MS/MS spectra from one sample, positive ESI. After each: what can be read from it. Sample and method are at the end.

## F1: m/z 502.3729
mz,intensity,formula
57.071,184,C4H9+
71.085,158,C5H11+
85.102,154,C6H13+
87.044,134,C4H7O2+
89.059,999,
90.062,125,
121.064,198,C8H9O+
133.085,898,
147.080,120,C10H11O+
149.094,238,
165.090,335,C10H13O2+
177.111,177,
209.116,147,
291.231,545,
292.234,181,
359.205,428,C18H31O7+
485.344,384,C27H49O7+
486.348,138,
Result: [M+NH4]+ of C27H48O7; a weak lead is CCCCCCCCCc1ccc(OCCOCCOCCOCCOCCOCCO)cc1 or something close to it. Likely class: Benzene and substituted derivatives. It comes off at 4.5 min.
Possible structures for C27H48O7 [M+NH4]+ (probability): CCCCCCC(C)(C)c1ccc(OCCOCCOCCOCCOCCOCCO)cc1, p=21%; CCCCCCCCCc1ccc(OCCOCCOCCOCCOCCOCCO)cc1, p=14%; not listed, p=65%

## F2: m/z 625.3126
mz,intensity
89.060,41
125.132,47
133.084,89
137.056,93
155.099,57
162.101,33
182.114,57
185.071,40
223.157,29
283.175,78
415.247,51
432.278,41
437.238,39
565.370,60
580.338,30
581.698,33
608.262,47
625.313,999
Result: Best ion formula, uncertain: C34H50KO8+. Another ion of the same compound would help confirm this. It comes off at 5.7 min.

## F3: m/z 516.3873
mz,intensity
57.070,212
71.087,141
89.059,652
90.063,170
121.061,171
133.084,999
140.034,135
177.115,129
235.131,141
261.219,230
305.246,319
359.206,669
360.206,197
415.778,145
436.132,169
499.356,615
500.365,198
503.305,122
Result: Best ion formula, uncertain: C28H54NO7+. This scan alone may not settle the call. It comes off at 5.0 min.

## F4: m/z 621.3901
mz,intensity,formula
80.023,92,
107.047,68,C5H8NaO+
109.099,68,
125.106,98,
167.106,70,C10H15O2+
177.086,82,
237.087,71,C7H19NaO5P+
249.153,56,
250.127,71,
282.156,70,
451.255,88,
467.291,276,
468.290,256,
516.313,68,
529.326,255,
530.325,199,
592.345,66,
621.390,999,precursor
Result: Best ion formula, uncertain: C33H59NaO7P+. Another ion of the same compound would help confirm this. It comes off at 6.4 min.

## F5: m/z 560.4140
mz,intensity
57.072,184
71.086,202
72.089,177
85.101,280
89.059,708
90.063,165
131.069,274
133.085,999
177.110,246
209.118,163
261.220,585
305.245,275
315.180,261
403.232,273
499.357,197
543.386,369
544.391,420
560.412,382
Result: Composition C30H58NO8+; not identified further. This scan alone may not settle the call. It comes off at 4.9 min.

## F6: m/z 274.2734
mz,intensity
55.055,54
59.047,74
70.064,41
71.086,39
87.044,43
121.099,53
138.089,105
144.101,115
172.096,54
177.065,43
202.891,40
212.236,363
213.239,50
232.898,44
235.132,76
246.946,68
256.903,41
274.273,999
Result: Composition C16H36NO2+; not identified further. It comes off at 5.3 min.

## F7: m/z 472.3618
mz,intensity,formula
87.045,139,
89.059,583,
90.976,87,
99.081,205,C6H11O+
103.039,110,C4H7O3+
121.066,202,
133.085,406,
134.089,184,
165.090,596,C10H13O2+
177.110,167,
209.122,89,
281.164,88,
305.246,229,
315.180,999,C16H27O6+
349.270,191,
363.174,158,
455.333,141,
456.339,89,
Result: Best ion formula, uncertain: C26H50NO6+. It comes off at 5.1 min.

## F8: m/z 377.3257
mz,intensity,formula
57.071,34,
83.085,31,
85.063,36,
85.101,63,C6H13+
89.059,999,
90.063,72,
97.100,34,
101.096,34,
107.071,52,C4H11O3+
133.085,356,
170.106,34,
177.111,50,
195.122,183,C8H19O5+
228.898,31,
347.257,142,
Result: [M+H]+ of C21H44O5; a weak lead is 2-[2-[2-(2-tridecoxyethoxy)ethoxy]ethoxy]ethanol, CCCCCCCCCCCCCOCCOCCOCCOCCO or something close to it. It comes off at 5.5 min.
Possible structures for C21H44O5 [M+H]+ (probability): 2-[2-[2-(2-tridecoxyethoxy)ethoxy]ethoxy]ethanol, CCCCCCCCCCCCCOCCOCCOCCOCCO, p=54%; not listed, p=46%

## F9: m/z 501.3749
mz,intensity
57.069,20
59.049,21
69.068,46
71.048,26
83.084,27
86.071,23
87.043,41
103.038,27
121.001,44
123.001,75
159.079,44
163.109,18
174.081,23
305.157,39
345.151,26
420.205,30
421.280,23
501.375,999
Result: Best ion formula, uncertain: C26H54NaO7+. Another ion of the same compound would help confirm this. It comes off at 6.3 min.

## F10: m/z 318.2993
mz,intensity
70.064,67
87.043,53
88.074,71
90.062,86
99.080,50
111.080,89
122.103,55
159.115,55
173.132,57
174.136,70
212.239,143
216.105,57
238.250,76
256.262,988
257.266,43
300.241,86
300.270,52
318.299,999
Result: Best ion formula, uncertain: C18H40NO3+. It comes off at 5.8 min.

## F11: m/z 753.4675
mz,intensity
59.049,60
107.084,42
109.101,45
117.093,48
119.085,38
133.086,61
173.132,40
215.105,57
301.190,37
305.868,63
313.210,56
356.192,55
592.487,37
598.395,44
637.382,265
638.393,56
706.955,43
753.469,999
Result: Best ion formula, uncertain: C46H66NaO7+. This scan alone may not settle the call. It comes off at 5.7 min.

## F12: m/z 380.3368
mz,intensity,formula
57.069,42,C4H9+
69.068,57,
83.086,39,
85.100,123,C6H13+
89.059,999,
90.063,57,
91.076,47,C4H11O2+
97.065,33,
107.068,55,
108.072,32,
133.085,448,
134.085,36,
152.099,36,
161.095,52,
185.153,45,C11H21O2+
195.122,393,C8H19O5+
196.124,147,
268.214,31,
Result: [M+NH4]+ of C20H42O5; a weak lead is 3,6,9,12-Tetraoxatetracosan-1-ol, CCCCCCCCCCCCOCCOCCOCCOCCO or something close to it. Likely class: Organooxygen compounds. It comes off at 4.6 min.
Possible structures for C20H42O5 [M+NH4]+ (probability): 3,6,9,12-Tetraoxatetracosan-1-ol, CCCCCCCCCCCCOCCOCCOCCOCCO, p=67%; 2-[2-[2-(2-dodecan-2-yloxyethoxy)ethoxy]ethoxy]ethanol, CCCCCCCCCCC(C)OCCOCCOCCOCCO, p=9%; 2-[2-[2-(2-dodecan-3-yloxyethoxy)ethoxy]ethoxy]ethanol, CCCCCCCCCC(CC)OCCOCCOCCOCCO, p=6%; not listed, p=18%

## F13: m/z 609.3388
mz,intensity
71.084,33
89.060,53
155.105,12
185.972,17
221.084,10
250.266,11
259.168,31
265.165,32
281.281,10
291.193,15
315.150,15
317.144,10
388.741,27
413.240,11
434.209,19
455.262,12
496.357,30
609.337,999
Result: Best ion formula, uncertain: C34H50NaO8+. This scan alone may not settle the call. It comes off at 4.9 min.

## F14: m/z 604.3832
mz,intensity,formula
73.029,38,
87.044,517,C4H7O2+
107.049,39,
121.064,404,C8H9O+
122.065,59,
143.083,34,
148.086,40,
161.095,177,C11H13O+
162.098,38,
163.074,230,C10H11O2+
177.127,999,C12H17O+ from *Cc1cc(C)c(O)c(C(C)(C)C)c1
178.130,265,
179.133,54,
189.089,37,
193.037,37,
204.110,41,
219.137,174,C14H19O2+ from *C(=O)CCc1cc(C)c(O)c(C(C)(C)C)c1
469.119,37,
Result: Likely Cc1cc(CCC(=O)OCCOCCOCCOC(=O)CCc2cc(C)c(O)c(C(C)(C)C)c2)cc(C(C)(C)C)c1O (C34H50O8, [M+NH4]+). It comes off at 5.0 min.
Possible structures for C34H50O8 [M+NH4]+ (probability): Cc1cc(CCC(=O)OCCOCCOCCOC(=O)CCc2cc(C)c(O)c(C(C)(C)C)c2)cc(C(C)(C)C)c1O, p=71%; Cc1cc(CCC(=O)OCCOCCOCCOC(=O)CCc2cc(C)c(O)c(C(C)(C)C)c2)cc(CC(C)C)c1O, p=3%; not listed, p=26%

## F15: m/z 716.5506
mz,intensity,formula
57.070,40,C4H9+
73.066,39,
86.104,68,
87.043,56,C4H7O2+
88.046,62,
89.060,999,C4H9O2+
133.085,246,
134.088,37,
135.100,59,
177.110,108,
353.218,53,C16H33O8+
Result: C36H78NO12+; most likely C36H74O12 as [M+NH4]+. No structure assigned. This scan alone may not settle the call. It comes off at 5.9 min.
Possible structures for C36H74O12 [M+NH4]+ (probability): CCCCCCCCCCCCCCOCCOCCOCCOCCOCCOCCOCCOCCOCCOCCOCCO, p=40%; not listed, p=60%

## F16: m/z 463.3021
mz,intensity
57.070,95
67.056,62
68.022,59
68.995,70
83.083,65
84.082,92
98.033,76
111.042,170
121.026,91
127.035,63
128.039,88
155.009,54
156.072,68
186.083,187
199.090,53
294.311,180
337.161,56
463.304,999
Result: Low-mass fragments fit 57.070 C4H9+. It comes off at 4.5 min.

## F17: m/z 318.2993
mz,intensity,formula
57.069,75,
58.065,90,C3H8N+
69.033,89,C4H5O+
71.086,52,C5H11+
83.084,76,
102.090,52,C5H12NO+
103.093,62,
111.077,95,
150.110,60,
165.127,56,C11H17O+
175.109,84,
193.119,63,
242.877,80,
256.262,999,C16H34NO+
270.277,60,
288.150,70,
300.287,57,
318.300,802,precursor
Result: Best ion formula, uncertain: C18H40NO3+. It comes off at 6.2 min.

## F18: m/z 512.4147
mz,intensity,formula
57.069,999,C4H9+
58.073,88,
69.071,84,
71.085,101,C5H11+
73.028,154,C3H5O2+
83.087,148,
85.101,547,C6H13+
89.059,987,C4H9O2+
97.100,213,C7H13+
117.091,201,C6H13O2+
144.067,124,
159.118,250,C12H15+
239.937,116,
258.202,77,
287.167,155,
319.091,162,
418.432,66,
445.234,95,
Result: C26H58NO8+; most likely C26H54O8 as [M+NH4]+. No structure assigned. It comes off at 5.8 min.
Possible structures for C26H54O8 [M+NH4]+ (probability): Dodecylheptaglycol, CCCCCCCCCCCCOCCOCCOCCOCCOCCOCCOCCO, p=46%; not listed, p=54%

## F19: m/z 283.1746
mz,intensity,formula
69.071,156,
71.084,69,
73.027,50,
81.069,124,
88.020,48,
89.060,999,C4H9O2+
95.084,61,
97.101,80,C7H13+
102.081,135,
107.083,98,
121.099,77,
133.086,261,C6H13O3+
134.090,56,
151.094,124,
183.079,65,
198.865,79,
230.245,97,
268.904,110,
Result: Tentatively Hexaethylene glycol, OCCOCCOCCOCCOCCOCCO (C12H26O7, [M+H]+). Likely class: Organooxygen compounds. It comes off at 6.2 min.
Possible structures for C12H26O7 [M+H]+ (probability): Hexaethylene glycol, OCCOCCOCCOCCOCCOCCO, p=61%; not listed, p=39%

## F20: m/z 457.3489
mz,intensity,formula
69.070,81,C5H9+
89.058,24,
96.997,73,
100.074,65,
149.096,51,C10H13O+
151.103,17,
157.097,22,
171.117,34,C13H15+
212.053,21,
243.195,73,C14H27O3+
261.130,189,C10H22NaO6+
264.865,41,
268.162,25,
353.236,15,
385.875,48,
457.349,999,precursor
Result: Best ion formula, uncertain: C24H50NaO6+. Another ion of the same compound would help confirm this. It comes off at 6.3 min.

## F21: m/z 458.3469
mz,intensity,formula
57.070,173,C4H9+
71.085,250,C5H11+
85.101,111,C6H13+
89.059,876,
121.063,318,
133.085,999,
165.090,465,
177.110,117,
209.116,231,C12H17O3+
210.120,141,
251.178,102,C19H23+
271.155,94,C14H23O5+
291.234,184,
292.233,136,
315.179,674,C16H27O6+
316.185,96,
363.311,96,C20H43O5+
441.318,235,
Result: Composition C25H48NO6+; not identified further. This scan alone may not settle the call. It comes off at 4.7 min.
Possible structures for C25H44O6 [M+NH4]+ (probability): CCCCCCCCCc1ccc(OCCOCCOCCOCCOCCO)cc1, p=16%; not listed, p=84%

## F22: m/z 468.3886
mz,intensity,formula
85.101,39,
89.059,999,
90.063,119,
133.085,819,
134.089,65,
177.111,218,
178.115,67,
195.121,57,
239.147,78,
283.175,630,C12H27O7+
284.176,89,
Result: C24H54NO7+; most likely C24H50O7 as [M+NH4]+. No structure assigned. It comes off at 4.5 min.
Possible structures for C24H50O7 [M+NH4]+ (probability): Hexaethylene glycol monododecyl ether, CCCCCCCCCCCCOCCOCCOCCOCCOCCOCCO, p=38%; CCCCCCCCCCC(C)OCCOCCOCCOCCOCCOCCO (in silico), p=5%; not listed, p=57%

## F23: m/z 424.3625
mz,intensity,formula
71.084,36,
87.044,57,C4H7O2+
89.059,999,
90.061,54,
97.100,36,
99.116,46,C7H15+
133.085,479,
134.089,65,
135.088,70,
151.097,36,
177.111,101,
195.123,41,C8H19O5+
196.122,38,
213.145,39,
239.148,482,C10H23O6+
240.151,74,
407.336,40,C22H47O6+
Result: [M+NH4]+ of C22H46O6; probably Laureth-5, CCCCCCCCCCCCOCCOCCOCCOCCOCCO or a near isomer. Likely class: Organooxygen compounds. It comes off at 4.6 min.
Possible structures for C22H46O6 [M+NH4]+ (probability): Laureth-5, CCCCCCCCCCCCOCCOCCOCCOCCOCCO, p=24%; CCCCCCCCCCC(C)OCCOCCOCCOCCOCCO, p=17%; CCCCCCCCCC(CC)OCCOCCOCCOCCOCCO, p=9%; CCCCCCCC(CCCC)OCCOCCOCCOCCOCCO, p=4%; not listed, p=46%

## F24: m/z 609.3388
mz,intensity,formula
89.060,13,
102.067,8,
174.104,6,C12H14O+•
207.138,5,C13H19O2+
224.120,8,C16H16O+•
235.144,8,
237.160,13,
283.173,9,
309.272,5,
312.184,5,
361.255,5,
416.254,7,
447.297,10,C23H43O8+
455.257,6,C31H35O3+
459.762,5,
564.239,13,
609.338,999,precursor
Result: Best ion formula, uncertain: C34H50NaO8+. This scan alone may not settle the call. It comes off at 6.0 min.

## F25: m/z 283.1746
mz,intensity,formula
67.054,93,C5H7+
71.037,88,
83.085,118,C6H11+
89.059,999,C4H9O2+
90.066,43,
95.084,78,
133.083,127,
143.086,71,C11H11+
216.092,56,
222.989,30,
239.182,39,
268.878,50,
Result: Best ion formula, uncertain: C12H27O7+. May be an in-source fragment. It comes off at 5.4 min.

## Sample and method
Organism or sample type: Tunicata
Acquired on: 6545 Q-TOF LC/MS
Preparation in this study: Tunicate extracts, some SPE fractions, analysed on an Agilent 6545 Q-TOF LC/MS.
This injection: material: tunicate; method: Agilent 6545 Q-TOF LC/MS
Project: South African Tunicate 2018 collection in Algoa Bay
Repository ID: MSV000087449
